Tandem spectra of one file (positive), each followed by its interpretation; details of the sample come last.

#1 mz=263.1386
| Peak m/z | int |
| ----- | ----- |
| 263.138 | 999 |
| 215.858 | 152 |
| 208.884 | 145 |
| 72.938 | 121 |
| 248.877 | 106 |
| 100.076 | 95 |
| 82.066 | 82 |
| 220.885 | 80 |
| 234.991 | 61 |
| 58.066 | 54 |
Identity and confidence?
By mass alone: 100.076 C5H10NO+, 82.066 C5H8N+, 58.066 C3H8N+. The spectrum may be mixed. Eluted at 2.5 min. Collision energy 40.

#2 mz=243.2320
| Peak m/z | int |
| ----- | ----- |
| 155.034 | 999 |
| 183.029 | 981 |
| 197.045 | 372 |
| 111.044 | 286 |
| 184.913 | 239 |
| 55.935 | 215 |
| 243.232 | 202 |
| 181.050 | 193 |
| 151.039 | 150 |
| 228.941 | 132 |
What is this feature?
No confident match or formula. The spectrum may be mixed. Eluted at 2.7 min. Collision energy 40.

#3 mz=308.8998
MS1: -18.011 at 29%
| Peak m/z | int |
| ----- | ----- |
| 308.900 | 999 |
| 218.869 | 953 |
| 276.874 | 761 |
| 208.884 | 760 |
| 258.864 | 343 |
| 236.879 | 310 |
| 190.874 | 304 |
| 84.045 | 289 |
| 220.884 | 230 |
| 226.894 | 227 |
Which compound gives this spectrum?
Likely inorganic or metal-containing ion. Estimated probability 0.80. Eluted at 2.6 min. Collision energy 40.

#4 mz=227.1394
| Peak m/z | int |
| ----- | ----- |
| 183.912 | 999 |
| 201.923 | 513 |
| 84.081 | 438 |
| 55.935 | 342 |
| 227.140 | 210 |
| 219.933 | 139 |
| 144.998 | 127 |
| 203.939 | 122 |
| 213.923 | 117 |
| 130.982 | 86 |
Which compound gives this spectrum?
By mass alone: 84.081 C5H10N+. The spectrum may be mixed. Eluted at 2.7 min. Collision energy 40.

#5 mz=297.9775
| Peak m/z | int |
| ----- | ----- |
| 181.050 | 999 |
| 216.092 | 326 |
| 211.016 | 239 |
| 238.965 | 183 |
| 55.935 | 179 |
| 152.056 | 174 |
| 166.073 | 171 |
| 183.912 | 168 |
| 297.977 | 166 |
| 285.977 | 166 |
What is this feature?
No confident match or formula. The spectrum may be mixed. Eluted at 2.4 min. Collision energy 40.

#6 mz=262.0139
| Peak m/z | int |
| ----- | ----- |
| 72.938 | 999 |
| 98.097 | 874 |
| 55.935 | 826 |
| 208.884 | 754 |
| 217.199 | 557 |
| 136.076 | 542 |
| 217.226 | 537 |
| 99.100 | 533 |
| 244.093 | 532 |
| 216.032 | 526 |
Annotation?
Likely inorganic or metal-containing ion. Estimated probability 0.80. The spectrum may be mixed. Eluted at 2.5 min. Collision energy 40.

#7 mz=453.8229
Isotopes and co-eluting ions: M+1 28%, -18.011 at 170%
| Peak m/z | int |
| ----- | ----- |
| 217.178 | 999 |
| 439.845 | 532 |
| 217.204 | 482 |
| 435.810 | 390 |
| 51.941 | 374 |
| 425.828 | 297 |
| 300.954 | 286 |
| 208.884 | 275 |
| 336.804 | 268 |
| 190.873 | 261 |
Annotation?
Likely inorganic or metal-containing ion. Estimated probability 0.65. Eluted at 2.6 min. Collision energy 40.

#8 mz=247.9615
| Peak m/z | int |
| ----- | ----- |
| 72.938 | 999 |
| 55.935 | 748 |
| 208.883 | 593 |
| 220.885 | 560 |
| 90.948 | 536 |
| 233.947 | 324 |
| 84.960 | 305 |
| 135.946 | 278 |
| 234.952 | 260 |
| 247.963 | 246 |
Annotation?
Likely inorganic or metal-containing ion. Estimated probability 0.80. The spectrum may be mixed. Eluted at 2.6 min. Collision energy 40.

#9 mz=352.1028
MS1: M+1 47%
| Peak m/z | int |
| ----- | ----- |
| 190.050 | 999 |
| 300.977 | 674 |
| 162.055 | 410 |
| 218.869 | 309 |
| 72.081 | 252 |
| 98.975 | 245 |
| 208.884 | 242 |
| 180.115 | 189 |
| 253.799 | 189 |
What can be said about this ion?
Mass differences fit C6H10O5 to 190.050. By mass alone: 72.081 C4H10N+. Eluted at 2.6 min. Collision energy 40.

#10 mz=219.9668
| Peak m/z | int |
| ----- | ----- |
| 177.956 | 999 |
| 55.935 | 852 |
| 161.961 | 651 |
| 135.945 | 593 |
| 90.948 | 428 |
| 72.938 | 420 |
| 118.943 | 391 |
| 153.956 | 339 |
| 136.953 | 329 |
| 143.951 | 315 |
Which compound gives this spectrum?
Likely inorganic or metal-containing ion. Estimated probability 0.80. The spectrum may be mixed. Eluted at 2.6 min. Collision energy 40.

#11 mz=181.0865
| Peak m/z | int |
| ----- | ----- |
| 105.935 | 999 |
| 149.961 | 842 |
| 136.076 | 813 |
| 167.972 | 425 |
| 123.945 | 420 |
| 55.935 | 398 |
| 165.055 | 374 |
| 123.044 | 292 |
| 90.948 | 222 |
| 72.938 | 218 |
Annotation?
Unknown. The spectrum may be mixed. Eluted at 2.5 min. Collision energy 40.

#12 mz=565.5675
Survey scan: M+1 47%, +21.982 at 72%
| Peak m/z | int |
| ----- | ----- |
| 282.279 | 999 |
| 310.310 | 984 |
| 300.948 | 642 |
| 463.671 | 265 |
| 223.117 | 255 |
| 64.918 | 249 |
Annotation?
Ion formula probably C36H73N2O2+. Estimated probability 0.69. Eluted at 2.6 min. Collision energy 40.
Structure candidates for C36H72N2O2 [M+H]+, most likely first: N-[2-(hexadecanoylamino)ethyl]octadecanamide, CCCCCCCCCCCCCCCCCC(=O)NCCNC(=O)CCCCCCCCCCCCCCC, p=0.12; CCCCCCCCCCCCCCCC(=O)NCCN(CC)C(=O)CCCCCCCCCCCCCCC (in silico), p=0.03; other, p=0.85
Annotated peaks: 282.279 = C18H36NO+; 310.310 = C20H40NO+

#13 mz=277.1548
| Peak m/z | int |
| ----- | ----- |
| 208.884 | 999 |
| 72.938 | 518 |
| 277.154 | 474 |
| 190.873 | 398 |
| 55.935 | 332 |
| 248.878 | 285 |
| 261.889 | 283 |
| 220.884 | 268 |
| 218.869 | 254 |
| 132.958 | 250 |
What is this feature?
Likely inorganic or metal-containing ion. This scan alone may not settle the call. Estimated probability 0.78. The spectrum may be mixed. Eluted at 2.6 min. Collision energy 40.

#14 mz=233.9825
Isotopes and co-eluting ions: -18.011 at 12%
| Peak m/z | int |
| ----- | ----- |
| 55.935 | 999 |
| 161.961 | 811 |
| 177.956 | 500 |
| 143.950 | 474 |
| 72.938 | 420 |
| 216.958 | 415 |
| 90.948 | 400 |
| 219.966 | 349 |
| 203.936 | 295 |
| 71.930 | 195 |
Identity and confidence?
Likely inorganic or metal-containing ion. Estimated probability 0.80. Eluted at 2.6 min. Collision energy 40.

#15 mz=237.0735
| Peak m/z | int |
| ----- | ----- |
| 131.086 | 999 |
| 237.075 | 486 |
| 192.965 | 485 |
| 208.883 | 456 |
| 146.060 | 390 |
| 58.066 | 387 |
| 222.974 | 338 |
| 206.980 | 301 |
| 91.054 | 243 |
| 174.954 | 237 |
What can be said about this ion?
By mass alone: 91.054 C7H7+, 58.066 C3H8N+. The spectrum may be mixed. Eluted at 2.6 min. Collision energy 40.

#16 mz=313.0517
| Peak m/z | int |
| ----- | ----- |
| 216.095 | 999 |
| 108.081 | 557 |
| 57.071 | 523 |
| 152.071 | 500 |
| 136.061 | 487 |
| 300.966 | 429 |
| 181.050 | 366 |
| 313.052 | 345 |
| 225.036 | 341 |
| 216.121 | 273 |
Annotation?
By mass alone: 108.081 C7H10N+, 57.071 C4H9+. The spectrum may be mixed. Eluted at 2.4 min. Collision energy 40.

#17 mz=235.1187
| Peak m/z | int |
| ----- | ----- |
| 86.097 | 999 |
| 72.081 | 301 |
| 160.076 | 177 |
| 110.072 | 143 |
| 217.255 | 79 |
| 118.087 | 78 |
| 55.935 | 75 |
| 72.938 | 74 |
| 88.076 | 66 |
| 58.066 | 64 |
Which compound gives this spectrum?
Ranked ion formulas (unconfirmed): C11H15N4O2+ 0.77. If C11H15N4O2+: fragment formulas: 160.076 C10H10NO+, 118.087 C5H12NO2+, 110.072 C5H8N3+, 88.076 C4H10NO+, 86.097 C5H12N+, 72.081 C4H10N+, 58.066 C3H8N+. The spectrum may be mixed. Eluted at 2.6 min. Collision energy 40.

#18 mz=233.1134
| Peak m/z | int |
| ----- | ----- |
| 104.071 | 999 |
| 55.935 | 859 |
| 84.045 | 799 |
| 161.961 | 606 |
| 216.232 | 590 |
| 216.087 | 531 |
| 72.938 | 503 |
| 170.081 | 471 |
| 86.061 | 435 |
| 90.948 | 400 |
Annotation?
Ion C9H17N2O5+, likely [M+H]+ of C9H16N2O5; structure open. Much of the strong signal is not assigned to this ion. The spectrum may be mixed. Eluted at 2.5 min. Collision energy 40.

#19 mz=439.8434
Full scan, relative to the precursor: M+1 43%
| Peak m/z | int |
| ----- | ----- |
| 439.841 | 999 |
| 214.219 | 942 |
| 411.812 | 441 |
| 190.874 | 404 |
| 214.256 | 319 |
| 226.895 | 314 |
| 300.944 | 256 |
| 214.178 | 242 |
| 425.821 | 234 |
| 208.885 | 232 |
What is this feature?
Likely inorganic or metal-containing ion. Estimated probability 0.65. Eluted at 2.6 min. Collision energy 40.

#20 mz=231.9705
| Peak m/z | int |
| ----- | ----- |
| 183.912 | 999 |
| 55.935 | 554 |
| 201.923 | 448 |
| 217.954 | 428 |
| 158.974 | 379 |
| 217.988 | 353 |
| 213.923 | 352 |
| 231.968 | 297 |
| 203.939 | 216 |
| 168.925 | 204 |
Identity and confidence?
Likely inorganic or metal-containing ion. Estimated probability 0.80. The spectrum may be mixed. Eluted at 2.4 min. Collision energy 40.

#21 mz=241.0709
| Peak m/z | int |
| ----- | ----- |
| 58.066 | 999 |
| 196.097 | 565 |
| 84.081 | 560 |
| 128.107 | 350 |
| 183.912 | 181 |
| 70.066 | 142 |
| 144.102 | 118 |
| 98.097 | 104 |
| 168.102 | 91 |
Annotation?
By mass alone: 70.066 C4H8N+, 58.066 C3H8N+. The spectrum may be mixed. Eluted at 2.5 min. Collision energy 40.

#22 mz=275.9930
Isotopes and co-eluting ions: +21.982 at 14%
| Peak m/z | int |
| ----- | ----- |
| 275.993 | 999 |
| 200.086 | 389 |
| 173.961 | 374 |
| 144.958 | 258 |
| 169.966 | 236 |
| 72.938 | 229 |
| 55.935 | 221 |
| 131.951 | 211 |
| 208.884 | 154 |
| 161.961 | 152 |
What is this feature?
Likely inorganic or metal-containing ion. Estimated probability 0.80. Eluted at 2.5 min. Collision energy 40.

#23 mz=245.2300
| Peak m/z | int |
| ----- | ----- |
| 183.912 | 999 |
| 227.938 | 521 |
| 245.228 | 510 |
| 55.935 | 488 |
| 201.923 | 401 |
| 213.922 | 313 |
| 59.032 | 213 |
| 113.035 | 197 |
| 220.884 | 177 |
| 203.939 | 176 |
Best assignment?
Unknown. The spectrum may be mixed. Eluted at 2.6 min. Collision energy 40.

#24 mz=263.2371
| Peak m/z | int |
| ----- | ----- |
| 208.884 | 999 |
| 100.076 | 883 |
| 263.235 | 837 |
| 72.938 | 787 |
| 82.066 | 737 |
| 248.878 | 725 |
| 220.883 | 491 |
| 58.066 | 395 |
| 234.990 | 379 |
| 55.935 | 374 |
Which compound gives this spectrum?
By mass alone: 58.066 C3H8N+. The spectrum may be mixed. Eluted at 2.5 min. Collision energy 40.

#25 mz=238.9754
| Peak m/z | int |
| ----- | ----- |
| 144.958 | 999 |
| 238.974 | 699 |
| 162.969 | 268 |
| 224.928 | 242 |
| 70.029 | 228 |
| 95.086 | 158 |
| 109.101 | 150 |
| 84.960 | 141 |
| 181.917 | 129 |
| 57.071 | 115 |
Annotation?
Likely inorganic or metal-containing ion. Estimated probability 0.80. The spectrum may be mixed. Eluted at 2.4 min. Collision energy 40.

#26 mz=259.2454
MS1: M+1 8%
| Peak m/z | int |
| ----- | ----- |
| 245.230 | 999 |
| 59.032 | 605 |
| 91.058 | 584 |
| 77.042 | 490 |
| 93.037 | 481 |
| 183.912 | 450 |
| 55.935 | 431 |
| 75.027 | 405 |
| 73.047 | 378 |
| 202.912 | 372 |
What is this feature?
Unknown. Eluted at 2.6 min. Collision energy 40.

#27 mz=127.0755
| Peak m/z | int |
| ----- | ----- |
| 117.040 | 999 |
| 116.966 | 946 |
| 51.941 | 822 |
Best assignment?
Ion formula probably C7H11O2+. The spectrum may be mixed. Eluted at 2.6 min. Collision energy 40.

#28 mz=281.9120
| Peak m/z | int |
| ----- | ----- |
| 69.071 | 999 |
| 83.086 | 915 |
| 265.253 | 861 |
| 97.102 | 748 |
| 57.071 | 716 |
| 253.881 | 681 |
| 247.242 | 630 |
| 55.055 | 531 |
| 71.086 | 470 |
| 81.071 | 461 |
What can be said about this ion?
Mass differences fit C2H4 to 253.881. By mass alone: 81.071 C6H9+, 71.086 C5H11+, 69.071 C5H9+, 57.071 C4H9+, 55.055 C4H7+. The spectrum may be mixed. Eluted at 2.6 min. Collision energy 40.

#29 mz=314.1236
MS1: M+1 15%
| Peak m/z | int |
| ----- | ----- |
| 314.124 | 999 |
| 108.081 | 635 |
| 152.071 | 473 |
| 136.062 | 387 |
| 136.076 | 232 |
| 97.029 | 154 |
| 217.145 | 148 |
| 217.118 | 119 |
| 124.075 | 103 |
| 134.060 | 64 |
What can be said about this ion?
Ion formula probably C14H20NO7+. Estimated probability 0.52. Eluted at 2.4 min. Collision energy 40.
Structure candidates for C14H21NO8 [M+H-H2O]+, most likely first: Pyridoxine + O-Hex, Cc1ncc(COC2OC(CO)C(O)C(O)C2O)c(CO)c1O, p=0.09; Cc1ncc(COCC2OC(O)C(O)C(O)C2O)c(CO)c1O, p=0.05; other, p=0.86
Annotated peaks: 97.029 = C5H5O2+; 108.081 = C7H10N+; 124.075 = C7H10NO+; 134.060 = C8H8NO+; 136.062 = C4H10NO4+; 136.076 = C8H10NO+; 152.071 = C8H10NO2+; 314.124 = C14H20NO7+ precursor

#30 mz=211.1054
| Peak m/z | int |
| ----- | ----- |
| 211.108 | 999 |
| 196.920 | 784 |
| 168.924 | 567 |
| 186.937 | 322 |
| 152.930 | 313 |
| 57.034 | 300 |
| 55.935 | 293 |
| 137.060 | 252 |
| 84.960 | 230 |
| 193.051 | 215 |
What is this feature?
By mass alone: 57.034 C3H5O+. The spectrum may be mixed. Eluted at 2.6 min. Collision energy 40.

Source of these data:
Species: Triticum aestivum
MS platform: Thermo Q Exactive HF-X Orbitrap
Strain: Zhengmai 7698
Material: grain
Method: positive polarity, C18
Extract: 80% methanol
Sample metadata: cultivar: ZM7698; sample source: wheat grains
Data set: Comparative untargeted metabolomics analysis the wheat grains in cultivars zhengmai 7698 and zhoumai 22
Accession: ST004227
